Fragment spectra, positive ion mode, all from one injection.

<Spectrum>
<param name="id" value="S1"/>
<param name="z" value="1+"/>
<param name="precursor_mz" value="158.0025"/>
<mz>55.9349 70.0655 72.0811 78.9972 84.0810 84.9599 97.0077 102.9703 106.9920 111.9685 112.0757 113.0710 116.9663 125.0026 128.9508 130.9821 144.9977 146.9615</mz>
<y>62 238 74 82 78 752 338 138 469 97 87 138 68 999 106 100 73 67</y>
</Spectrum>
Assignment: Probably not a sample metabolite as such: calcium adduct ion, CaC6H4N3+. Estimated probability 0.67. Retention time: 20 s.

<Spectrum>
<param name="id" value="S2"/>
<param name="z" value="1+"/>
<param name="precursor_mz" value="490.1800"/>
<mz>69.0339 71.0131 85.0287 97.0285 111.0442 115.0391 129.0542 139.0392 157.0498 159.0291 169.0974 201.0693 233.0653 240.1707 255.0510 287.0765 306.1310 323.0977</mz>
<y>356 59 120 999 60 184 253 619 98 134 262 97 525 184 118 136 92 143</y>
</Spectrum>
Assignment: Small ions: 115.0391 C5H7O3+, 85.0287 C4H5O2+, 71.0131 C3H3O2+. Retention time: 20 s.

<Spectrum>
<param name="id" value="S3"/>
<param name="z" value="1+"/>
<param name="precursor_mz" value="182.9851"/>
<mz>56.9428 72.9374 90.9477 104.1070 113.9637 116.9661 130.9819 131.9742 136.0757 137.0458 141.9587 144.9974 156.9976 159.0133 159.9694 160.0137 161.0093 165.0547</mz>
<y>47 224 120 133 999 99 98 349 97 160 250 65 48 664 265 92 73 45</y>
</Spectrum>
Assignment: Probably not a sample metabolite as such: iron adduct ion, FeC5H7N2O2+. Estimated probability 0.93. Retention time: 20 s.

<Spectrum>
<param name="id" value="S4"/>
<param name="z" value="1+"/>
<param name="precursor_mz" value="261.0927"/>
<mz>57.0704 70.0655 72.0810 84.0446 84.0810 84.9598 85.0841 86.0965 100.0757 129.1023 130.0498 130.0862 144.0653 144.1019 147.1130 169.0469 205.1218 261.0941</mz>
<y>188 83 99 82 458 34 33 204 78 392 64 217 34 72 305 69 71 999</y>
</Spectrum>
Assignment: Small ions: 70.0655 C4H8N+, 57.0704 C4H9+. Possible markers: 70.0655 (proline immonium). Retention time: 20 s.

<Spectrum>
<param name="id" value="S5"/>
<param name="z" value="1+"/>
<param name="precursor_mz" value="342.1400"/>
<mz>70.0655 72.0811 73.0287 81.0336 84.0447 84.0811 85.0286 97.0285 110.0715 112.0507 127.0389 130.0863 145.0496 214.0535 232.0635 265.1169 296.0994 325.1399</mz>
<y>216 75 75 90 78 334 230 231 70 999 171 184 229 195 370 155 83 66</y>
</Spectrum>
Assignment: Composition C12H24NO10+; not identified further. A better scan would help confirm this. Estimated probability 0.95. Retention time: 21 s.

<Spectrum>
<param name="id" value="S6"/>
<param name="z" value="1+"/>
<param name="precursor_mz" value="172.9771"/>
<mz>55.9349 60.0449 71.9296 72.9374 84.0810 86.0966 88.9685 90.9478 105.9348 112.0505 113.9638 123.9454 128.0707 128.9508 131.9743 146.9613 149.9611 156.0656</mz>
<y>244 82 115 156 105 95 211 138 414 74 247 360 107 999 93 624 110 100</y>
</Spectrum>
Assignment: Reads as inorganic or metal-containing ion. Estimated probability 0.80. Retention time: 21 s.

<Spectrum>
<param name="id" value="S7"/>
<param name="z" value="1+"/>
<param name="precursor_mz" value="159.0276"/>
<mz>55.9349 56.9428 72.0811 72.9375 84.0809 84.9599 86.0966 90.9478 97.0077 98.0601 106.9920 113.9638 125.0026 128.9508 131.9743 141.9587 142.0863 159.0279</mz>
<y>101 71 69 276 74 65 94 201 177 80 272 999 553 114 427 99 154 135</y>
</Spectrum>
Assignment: Reads as inorganic or metal-containing ion. Estimated probability 0.80. Retention time: 22 s.

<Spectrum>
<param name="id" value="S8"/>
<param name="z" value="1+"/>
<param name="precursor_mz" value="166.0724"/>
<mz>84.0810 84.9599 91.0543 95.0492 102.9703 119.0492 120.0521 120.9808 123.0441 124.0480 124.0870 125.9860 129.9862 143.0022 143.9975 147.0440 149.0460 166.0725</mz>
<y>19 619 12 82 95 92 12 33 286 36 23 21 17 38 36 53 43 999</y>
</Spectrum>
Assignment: C6H8N5O+; most likely C6H7N5O as [M+H]+. No structure assigned. Retention time: 22 s.

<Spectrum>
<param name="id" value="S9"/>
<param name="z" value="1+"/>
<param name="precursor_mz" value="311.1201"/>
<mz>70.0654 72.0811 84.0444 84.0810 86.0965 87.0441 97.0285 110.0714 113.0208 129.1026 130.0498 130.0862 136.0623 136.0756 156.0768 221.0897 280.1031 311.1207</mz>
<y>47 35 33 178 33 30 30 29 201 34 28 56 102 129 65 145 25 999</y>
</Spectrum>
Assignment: Candidate ion formulas, none certain: C12H20N2NaO6+ 0.09. Small ions: 130.0498 C5H8NO3+, 87.0441 C4H7O2+, 86.0965 C5H12N+, 84.0810 C5H10N+, 84.0444 C4H6NO+, 72.0811 C4H10N+, 70.0654 C4H8N+. Possible markers: 86.0965 (leucine or isoleucine immonium), 84.0810 (lysine or pipecolate immonium), 84.0444 (glutamate or glutamine fragment). Retention time: 23 s.

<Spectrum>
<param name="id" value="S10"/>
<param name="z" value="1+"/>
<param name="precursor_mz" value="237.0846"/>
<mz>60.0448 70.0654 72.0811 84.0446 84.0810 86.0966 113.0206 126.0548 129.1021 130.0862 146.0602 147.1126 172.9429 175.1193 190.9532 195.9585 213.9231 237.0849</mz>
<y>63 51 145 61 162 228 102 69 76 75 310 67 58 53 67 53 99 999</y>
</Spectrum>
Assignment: C9H14N2NaO4+; most likely C9H14N2O4 as [M+Na]+. No structure assigned. Class: Carboxylic acids and derivatives. A better scan would help confirm this. Estimated probability 0.91. Retention time: 24 s.
Structure candidates for C9H14N2O4 [M+Na]+, most likely first: NC(=O)CCC(=O)N1CCCC1C(=O)O (in silico), p=0.09 | CC(NC=O)C(=O)N1CCCC1C(=O)O (in silico), p=0.03 | 1-(2-acetamidoacetyl)pyrrolidine-2-carboxylic acid, CC(=O)NCC(=O)N1CCCC1C(=O)O, p=0.03 | something else, p=0.85

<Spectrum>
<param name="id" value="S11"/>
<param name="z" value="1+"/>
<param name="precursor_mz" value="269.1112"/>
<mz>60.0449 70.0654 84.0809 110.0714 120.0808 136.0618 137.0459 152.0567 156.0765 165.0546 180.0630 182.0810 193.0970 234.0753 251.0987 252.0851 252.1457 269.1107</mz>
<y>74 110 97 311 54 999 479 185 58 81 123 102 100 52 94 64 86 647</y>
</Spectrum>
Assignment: Candidate ion formulas, none certain: C10H18N2NaO5+ 0.14. Small ions: 120.0808 C8H10N+, 84.0809 C5H10N+, 70.0654 C4H8N+, 60.0449 C2H6NO+. Retention time: 24 s.

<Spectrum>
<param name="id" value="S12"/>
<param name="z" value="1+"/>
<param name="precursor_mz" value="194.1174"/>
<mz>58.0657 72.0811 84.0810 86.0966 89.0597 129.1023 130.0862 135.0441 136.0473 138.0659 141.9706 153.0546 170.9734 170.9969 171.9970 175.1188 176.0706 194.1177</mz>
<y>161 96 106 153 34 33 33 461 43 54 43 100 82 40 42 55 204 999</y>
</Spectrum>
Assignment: Peaks explained: 135.0441 C8H7O2+, 86.0966 C5H12N+, 58.0657 C3H8N+. C11H16NO2+; most likely C11H15NO2 as [M+H]+. No structure assigned. Estimated probability 0.89. Retention time: 24 s.

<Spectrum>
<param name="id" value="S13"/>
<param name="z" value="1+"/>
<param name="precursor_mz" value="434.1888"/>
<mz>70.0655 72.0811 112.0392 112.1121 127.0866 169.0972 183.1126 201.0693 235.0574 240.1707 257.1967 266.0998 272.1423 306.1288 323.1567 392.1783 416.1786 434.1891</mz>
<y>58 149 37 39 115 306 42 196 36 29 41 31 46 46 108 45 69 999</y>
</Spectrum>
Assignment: Fragment formulas: 416.1786 C17H30N5O3S2+, 323.1567 C12H27N4O2S2+, 169.0972 C8H13N2O2+, 127.0866 C6H11N2O+, 72.0811 C4H10N+, 70.0655 C4H8N+. C17H32N5O4S2+; most likely C17H31N5O4S2 as [M+H]+. No structure assigned. Class: Carboxylic acids and derivatives. Estimated probability 0.87. Retention time: 25 s.

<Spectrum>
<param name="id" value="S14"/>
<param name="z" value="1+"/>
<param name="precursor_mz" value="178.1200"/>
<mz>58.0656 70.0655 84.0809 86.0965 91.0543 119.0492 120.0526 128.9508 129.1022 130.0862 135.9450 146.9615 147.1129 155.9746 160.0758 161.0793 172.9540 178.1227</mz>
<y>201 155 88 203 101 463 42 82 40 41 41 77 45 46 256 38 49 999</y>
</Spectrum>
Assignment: Main product ions: 119.0492 C8H7O+, 86.0965 C5H12N+. C11H16NO+; most likely C11H15NO as [M+H]+. No structure assigned. Estimated probability 0.88. Retention time: 26 s.

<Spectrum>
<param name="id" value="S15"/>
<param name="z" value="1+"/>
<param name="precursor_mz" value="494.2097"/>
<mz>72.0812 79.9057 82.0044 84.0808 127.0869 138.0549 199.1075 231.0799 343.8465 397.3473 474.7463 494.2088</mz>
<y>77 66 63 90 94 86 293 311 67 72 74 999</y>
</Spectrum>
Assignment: Small ions: 84.0808 C5H10N+, 72.0812 C4H10N+. Possible markers: 84.0808 (lysine or pipecolate immonium). Retention time: 26 s.

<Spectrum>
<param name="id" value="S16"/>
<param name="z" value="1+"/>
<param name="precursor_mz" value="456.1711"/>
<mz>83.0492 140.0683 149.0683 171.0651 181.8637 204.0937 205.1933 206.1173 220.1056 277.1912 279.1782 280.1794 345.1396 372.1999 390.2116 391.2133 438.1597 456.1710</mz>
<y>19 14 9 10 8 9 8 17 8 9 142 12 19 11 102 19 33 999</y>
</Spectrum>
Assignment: C17H31N5NaO4S2+; most likely C17H31N5O4S2 as [M+Na]+. No structure assigned. This ion alone may not settle the call. Estimated probability 0.81. Retention time: 26 s.

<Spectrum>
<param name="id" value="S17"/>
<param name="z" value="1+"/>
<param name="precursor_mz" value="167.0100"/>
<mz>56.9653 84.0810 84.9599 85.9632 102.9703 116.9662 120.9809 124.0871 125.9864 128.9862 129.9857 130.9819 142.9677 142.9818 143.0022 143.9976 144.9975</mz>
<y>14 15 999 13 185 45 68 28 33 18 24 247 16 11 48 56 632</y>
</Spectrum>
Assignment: Composition C9H4NaO2+; not identified further. This ion alone may not settle the call. Some main peaks are unassigned, so the spectrum may be mixed. Retention time: 27 s.

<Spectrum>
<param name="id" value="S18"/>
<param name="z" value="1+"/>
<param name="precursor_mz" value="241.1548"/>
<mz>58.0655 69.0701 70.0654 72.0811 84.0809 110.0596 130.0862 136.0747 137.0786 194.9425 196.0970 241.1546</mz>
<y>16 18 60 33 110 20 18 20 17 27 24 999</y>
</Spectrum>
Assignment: Assigned ions: 196.0970 C10H14NO3+, 136.0747 C8H10NO+, 110.0596 C6H8NO+, 84.0809 C5H10N+, 72.0811 C4H10N+, 70.0654 C4H8N+. C12H21N2O3+; most likely C12H20N2O3 as [M+H]+. No structure assigned. Estimated probability 0.86. Retention time: 27 s.

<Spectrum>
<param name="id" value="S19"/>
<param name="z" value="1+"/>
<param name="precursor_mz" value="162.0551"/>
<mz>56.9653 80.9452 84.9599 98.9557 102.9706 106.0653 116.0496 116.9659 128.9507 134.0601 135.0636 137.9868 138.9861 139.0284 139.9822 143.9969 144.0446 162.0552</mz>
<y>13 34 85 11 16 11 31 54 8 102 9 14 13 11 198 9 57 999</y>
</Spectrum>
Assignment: Main product ions: 144.0446 C9H6NO+, 134.0601 C8H8NO+, 116.0496 C8H6N+, 106.0653 C7H8N+. C9H8NO2+; most likely C9H7NO2 as [M+H]+. No structure assigned. Retention time: 29 s.

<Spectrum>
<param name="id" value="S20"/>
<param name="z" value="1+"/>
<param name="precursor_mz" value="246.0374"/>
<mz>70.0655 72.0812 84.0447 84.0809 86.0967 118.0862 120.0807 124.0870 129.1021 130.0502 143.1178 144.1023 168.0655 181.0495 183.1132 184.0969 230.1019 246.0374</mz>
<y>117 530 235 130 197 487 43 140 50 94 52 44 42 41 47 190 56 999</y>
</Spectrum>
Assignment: Composition C10H9NNaO5+; not identified further. This ion alone may not settle the call. Some main peaks are unassigned, so the spectrum may be mixed. Retention time: 29 s.

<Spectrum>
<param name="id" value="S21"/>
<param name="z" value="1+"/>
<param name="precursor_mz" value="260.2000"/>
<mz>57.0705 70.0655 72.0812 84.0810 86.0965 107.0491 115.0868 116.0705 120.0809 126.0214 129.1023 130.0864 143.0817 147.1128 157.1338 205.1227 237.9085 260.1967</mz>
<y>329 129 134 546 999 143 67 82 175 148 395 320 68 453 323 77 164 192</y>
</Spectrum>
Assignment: Small ions: 120.0809 C8H10N+, 86.0965 C5H12N+, 84.0810 C5H10N+, 72.0812 C4H10N+, 70.0655 C4H8N+, 57.0705 C4H9+. Possible markers: 120.0809 (phenylalanine immonium), 86.0965 (leucine or isoleucine immonium), 84.0810 (lysine or pipecolate immonium). Retention time: 30 s.

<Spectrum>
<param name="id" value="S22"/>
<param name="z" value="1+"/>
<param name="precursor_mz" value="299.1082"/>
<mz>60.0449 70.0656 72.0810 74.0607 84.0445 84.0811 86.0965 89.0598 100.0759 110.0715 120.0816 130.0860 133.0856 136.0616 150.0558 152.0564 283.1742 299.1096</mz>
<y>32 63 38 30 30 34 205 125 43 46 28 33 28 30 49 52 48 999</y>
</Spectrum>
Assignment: Candidate ion formulas, none certain: C9H19N2O9+ 0.21. Small ions: 89.0598 C4H9O2+, 86.0965 C5H12N+, 84.0811 C5H10N+, 84.0445 C4H6NO+, 74.0607 C3H8NO+, 72.0810 C4H10N+, 70.0656 C4H8N+, 60.0449 C2H6NO+. Possible markers: 89.0598 (polyethylene glycol unit), 86.0965 (leucine or isoleucine immonium), 84.0811 (lysine or pipecolate immonium). Retention time: 30 s.

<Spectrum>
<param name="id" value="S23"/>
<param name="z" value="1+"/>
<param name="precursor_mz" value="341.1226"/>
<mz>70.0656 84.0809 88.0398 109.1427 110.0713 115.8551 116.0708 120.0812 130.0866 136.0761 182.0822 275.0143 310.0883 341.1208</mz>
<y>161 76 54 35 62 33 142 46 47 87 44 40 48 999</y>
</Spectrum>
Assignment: Small ions: 120.0812 C8H10N+, 116.0708 C5H10NO2+, 88.0398 C3H6NO2+, 84.0809 C5H10N+, 70.0656 C4H8N+. Possible markers: 120.0812 (phenylalanine immonium), 84.0809 (lysine or pipecolate immonium), 70.0656 (proline immonium). Retention time: 30 s.

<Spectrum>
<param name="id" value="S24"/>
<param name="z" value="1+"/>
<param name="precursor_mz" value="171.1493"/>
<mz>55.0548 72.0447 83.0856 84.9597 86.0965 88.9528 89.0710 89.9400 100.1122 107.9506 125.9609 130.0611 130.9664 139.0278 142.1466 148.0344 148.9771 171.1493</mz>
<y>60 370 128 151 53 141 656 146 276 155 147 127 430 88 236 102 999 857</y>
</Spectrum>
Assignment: Peaks explained: 100.1122 C6H14N+, 89.0710 C3H9N2O+, 72.0447 C3H6NO+. Tentative composition C9H19N2O+. Retention time: 32 s.

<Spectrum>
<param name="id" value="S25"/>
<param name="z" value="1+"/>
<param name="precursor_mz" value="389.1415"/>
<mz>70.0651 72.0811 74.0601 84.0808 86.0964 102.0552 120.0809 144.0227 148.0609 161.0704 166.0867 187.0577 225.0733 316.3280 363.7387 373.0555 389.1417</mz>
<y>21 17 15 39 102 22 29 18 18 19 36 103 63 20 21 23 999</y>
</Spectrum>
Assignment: Tentative composition C16H22N4NaO6+. This ion alone may not settle the call. Estimated probability 0.72. Retention time: 33 s.

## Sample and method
Organism: Mus musculus
MS platform: Q Exactive
Preparation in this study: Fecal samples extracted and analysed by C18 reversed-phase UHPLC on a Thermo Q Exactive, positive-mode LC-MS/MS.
Sample metadata: method: C18 RP UHPLC, Q Exactive, positive mode; strain: C57BL/6N; time: day 4 of sleep disruption; latitude and longitude as deposited: 42.06 N, 87.67 W; treatment: control (no sleep disruption); material: feces; medium: high-fat diet
Title: ONR MouseStudy
